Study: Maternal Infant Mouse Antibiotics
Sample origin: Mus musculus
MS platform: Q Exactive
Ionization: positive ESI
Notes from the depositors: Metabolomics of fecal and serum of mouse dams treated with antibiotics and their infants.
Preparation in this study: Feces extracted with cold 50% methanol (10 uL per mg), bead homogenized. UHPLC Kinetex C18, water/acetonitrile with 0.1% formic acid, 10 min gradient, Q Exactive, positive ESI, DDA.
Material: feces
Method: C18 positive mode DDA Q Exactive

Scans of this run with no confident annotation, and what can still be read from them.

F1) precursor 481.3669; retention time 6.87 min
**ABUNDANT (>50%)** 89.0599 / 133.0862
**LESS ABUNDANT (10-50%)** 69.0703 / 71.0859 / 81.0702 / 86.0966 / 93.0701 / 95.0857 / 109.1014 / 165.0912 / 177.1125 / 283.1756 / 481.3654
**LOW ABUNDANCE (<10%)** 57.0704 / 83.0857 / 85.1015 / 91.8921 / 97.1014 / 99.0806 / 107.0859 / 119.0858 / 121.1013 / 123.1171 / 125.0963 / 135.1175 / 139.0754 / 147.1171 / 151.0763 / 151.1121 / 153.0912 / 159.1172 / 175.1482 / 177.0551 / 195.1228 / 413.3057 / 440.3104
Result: Low-mass fragments fit 165.0912 C10H13O2+, 159.1172 C12H15+, 153.0912 C9H13O2+, 151.1121 C10H15O+, 147.1171 C11H15+, 125.0963 C8H13O+, 123.1171 C9H15+, 119.0858 C9H11+, 109.1014 C8H13+, 107.0859 C8H11+, 99.0806 C6H11O+, 97.1014 C7H13+, 95.0857 C7H11+, 93.0701 C7H9+, 89.0599 C4H9O2+, 86.0966 C5H12N+, 85.1015 C6H13+, 83.0857 C6H11+, 81.0702 C6H9+, 71.0859 C5H11+, 69.0703 C5H9+, 57.0704 C4H9+. Often a marker: 89.0599 (polyethylene glycol unit); isomers are possible.

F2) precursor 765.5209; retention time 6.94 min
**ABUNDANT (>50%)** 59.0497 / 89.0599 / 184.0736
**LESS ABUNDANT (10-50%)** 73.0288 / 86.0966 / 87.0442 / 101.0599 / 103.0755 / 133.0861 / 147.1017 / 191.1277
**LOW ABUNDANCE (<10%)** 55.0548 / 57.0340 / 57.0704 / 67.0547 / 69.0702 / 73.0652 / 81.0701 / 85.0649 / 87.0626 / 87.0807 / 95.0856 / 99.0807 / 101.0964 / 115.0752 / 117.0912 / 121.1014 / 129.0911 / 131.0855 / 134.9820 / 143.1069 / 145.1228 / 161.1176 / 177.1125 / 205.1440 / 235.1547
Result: Low-mass fragments fit 147.1017 C7H15O3+, 129.0911 C7H13O2+, 117.0912 C6H13O2+, 103.0755 C5H11O2+, 101.0599 C5H9O2+, 89.0599 C4H9O2+, 87.0807 C5H11O+, 87.0442 C4H7O2+, 86.0966 C5H12N+, 85.0649 C5H9O+, 81.0701 C6H9+, 73.0288 C3H5O2+, 69.0702 C5H9+, 59.0497 C3H7O+, 57.0340 C3H5O+. Often a marker: 89.0599 (polyethylene glycol unit); isomers are possible.

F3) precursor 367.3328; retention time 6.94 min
**ABUNDANT (>50%)** 85.0762 [C4H9N2+]
**LESS ABUNDANT (10-50%)** 91.8921
**LOW ABUNDANCE (<10%)** 57.0704 / 59.9388 / 60.0449 [C2H6NO+] / 67.0546 / 69.0703 / 70.0654 / 71.0859 [C5H11+] / 79.0550 / 81.0702 [C6H9+] / 83.0859 [C6H11+] / 86.0795 / 95.0857 / 97.0650 [C6H9O+] / 107.0857 / 109.1014 [C8H13+] / 121.1014 / 133.1013 / 135.1170 / 137.0961 / 145.1013 [C11H13+] / 165.8214 / 199.1668 / 204.9488 / 243.1409 / 282.3167
Result: Best ion formula, uncertain: C22H43N2O2+. (p = 0.68).
Ranked candidates for C22H42N2O2 [M+H]+: 12-hydroxy-N-pyrrolidin-1-yloctadec-9-enamide, CCCCCCC(O)CC=CCCCCCCCC(=O)NN1CCCC1 0.48; other 0.52

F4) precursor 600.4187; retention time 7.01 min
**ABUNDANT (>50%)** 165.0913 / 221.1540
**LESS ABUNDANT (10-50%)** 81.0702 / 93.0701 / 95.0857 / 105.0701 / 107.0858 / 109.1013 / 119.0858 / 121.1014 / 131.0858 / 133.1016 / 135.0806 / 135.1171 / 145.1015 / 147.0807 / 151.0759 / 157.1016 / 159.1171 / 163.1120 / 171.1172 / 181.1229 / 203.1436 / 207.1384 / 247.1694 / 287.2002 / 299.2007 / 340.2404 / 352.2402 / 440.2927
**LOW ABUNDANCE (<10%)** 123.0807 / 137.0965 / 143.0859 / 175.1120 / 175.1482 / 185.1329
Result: Formula candidates: C36H59NO4P+ 0.25. Low-mass fragments fit 171.1172 C13H15+, 165.0913 C10H13O2+, 163.1120 C11H15O+, 159.1171 C12H15+, 157.1016 C12H13+, 151.0759 C9H11O2+, 145.1015 C11H13+, 143.0859 C11H11+, 137.0965 C9H13O+, 135.0806 C9H11O+, 131.0858 C10H11+, 123.0807 C8H11O+, 119.0858 C9H11+, 109.1013 C8H13+, 107.0858 C8H11+, 105.0701 C8H9+, 95.0857 C7H11+, 93.0701 C7H9+, 81.0702 C6H9+.

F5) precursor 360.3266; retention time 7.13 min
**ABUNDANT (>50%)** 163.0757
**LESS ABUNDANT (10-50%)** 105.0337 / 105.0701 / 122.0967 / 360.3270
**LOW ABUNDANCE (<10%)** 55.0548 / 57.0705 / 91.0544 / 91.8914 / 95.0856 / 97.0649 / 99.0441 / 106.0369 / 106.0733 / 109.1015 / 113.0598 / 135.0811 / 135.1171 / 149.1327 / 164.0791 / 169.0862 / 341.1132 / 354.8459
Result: Composition C24H42NO+; not identified further.

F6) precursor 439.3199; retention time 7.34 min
**ABUNDANT (>50%)** 81.0701 [C6H9+] / 165.0912 [C10H13O2+]
**LESS ABUNDANT (10-50%)** 69.0703 [C5H9+] / 89.0599 / 95.0856 [C7H11+] / 107.0857 [C8H11+] / 109.1013 [C8H13+] / 121.1012 / 123.1171 [C9H15+] / 133.0860 / 137.1324 [C10H17+] / 163.0755 [C10H11O2+] / 205.1226 [C13H17O2+] / 239.1491
**LOW ABUNDANCE (<10%)** 67.0546 [C5H7+] / 79.0546 [C6H7+] / 83.0856 [C6H11+] / 93.0700 [C7H9+] / 119.0857 [C9H11+] / 133.1014 / 135.0805 [C9H11O+] / 135.1170 / 137.0962 [C9H13O+] / 139.0755 [C8H11O2+] / 145.1017 [C11H13+] / 147.1172 [C11H15+] / 149.1328 [C11H17+] / 161.1329 [C12H17+] / 181.0861 [C10H13O3+] / 191.1070 [C12H15O2+] / 203.1071 [C13H15O2+] / 219.1398 / 229.1224 [C15H17O2+] / 231.1378 [C15H19O2+] / 240.1526 / 423.3273
Result: Best ion formula, uncertain: C29H43O3+. (p = 0.83)

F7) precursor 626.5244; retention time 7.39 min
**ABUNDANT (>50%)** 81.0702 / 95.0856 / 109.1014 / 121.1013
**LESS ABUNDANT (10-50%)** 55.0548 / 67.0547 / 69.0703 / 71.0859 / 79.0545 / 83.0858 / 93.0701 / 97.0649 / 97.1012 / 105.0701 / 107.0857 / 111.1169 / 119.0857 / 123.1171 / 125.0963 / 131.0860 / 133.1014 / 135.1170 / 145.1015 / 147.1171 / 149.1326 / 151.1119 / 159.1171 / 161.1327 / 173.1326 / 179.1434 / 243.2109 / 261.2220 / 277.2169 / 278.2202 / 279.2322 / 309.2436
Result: Low-mass fragments fit 173.1326 C13H17+, 161.1327 C12H17+, 159.1171 C12H15+, 151.1119 C10H15O+, 149.1326 C11H17+, 147.1171 C11H15+, 145.1015 C11H13+, 131.0860 C10H11+, 125.0963 C8H13O+, 123.1171 C9H15+, 119.0857 C9H11+, 111.1169 C8H15+, 109.1014 C8H13+, 107.0857 C8H11+, 105.0701 C8H9+, 97.1012 C7H13+, 97.0649 C6H9O+, 95.0856 C7H11+, 93.0701 C7H9+, 83.0858 C6H11+, 81.0702 C6H9+, 79.0545 C6H7+, 71.0859 C5H11+, 69.0703 C5H9+, 67.0547 C5H7+, 55.0548 C4H7+.

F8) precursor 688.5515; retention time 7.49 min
**ABUNDANT (>50%)** 355.2639 [C24H35O2+]
**LESS ABUNDANT (10-50%)** 95.0857 [C7H11+] / 356.2675
**LOW ABUNDANCE (<10%)** 59.0497 [C3H7O+] / 69.0703 / 81.0701 [C6H9+] / 89.0598 / 93.0699 / 103.0755 / 105.0701 / 107.0857 [C8H11+] / 109.1013 [C8H13+] / 121.1014 / 131.0855 / 133.1014 / 145.1016 [C11H13+] / 147.1169 [C11H15+] / 159.1172 [C12H15+] / 161.1326 [C12H17+] / 173.1326 [C13H17+] / 193.1229 [C12H17O2+] / 199.1482 [C15H19+] / 200.0546 / 213.1637 [C16H21+] / 227.1432 [C16H19O+] / 227.1801 / 245.1541 [C16H21O2+] / 278.1866 / 300.2346 / 300.7310 / 319.2428 [C24H31+] / 337.2526 [C24H33O+] / 355.2856 [C21H39O4+] / 373.2743 [C24H37O3+] / 376.4177 / 606.9465
Result: Tentatively cholic acid-C18:2, CCCCCC=CCC=CCCCCCCCC(=O)OC1CCC2(C)C(C1)CC(O)C1C2CC(O)C2(C)C(C(C)CCC(=O)O)CCC12 or a related isomer (C42H70O6, [M+NH4]+). (p = 0.68).
Ranked candidates for C42H70O6 [M+NH4]+: cholic acid-C18:2, CCCCCC=CCC=CCCCCCCCC(=O)OC1CCC2(C)C(C1)CC(O)C1C2CC(O)C2(C)C(C(C)CCC(=O)O)CCC12 0.68; other 0.32

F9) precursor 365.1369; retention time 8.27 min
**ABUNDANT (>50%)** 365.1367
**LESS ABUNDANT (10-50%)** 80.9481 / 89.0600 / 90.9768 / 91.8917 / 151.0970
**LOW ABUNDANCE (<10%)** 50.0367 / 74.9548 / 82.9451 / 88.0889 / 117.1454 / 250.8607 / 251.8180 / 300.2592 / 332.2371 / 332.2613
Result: Best ion formula, uncertain: C20H22NaO5+. Another ion of the same compound would help confirm this.
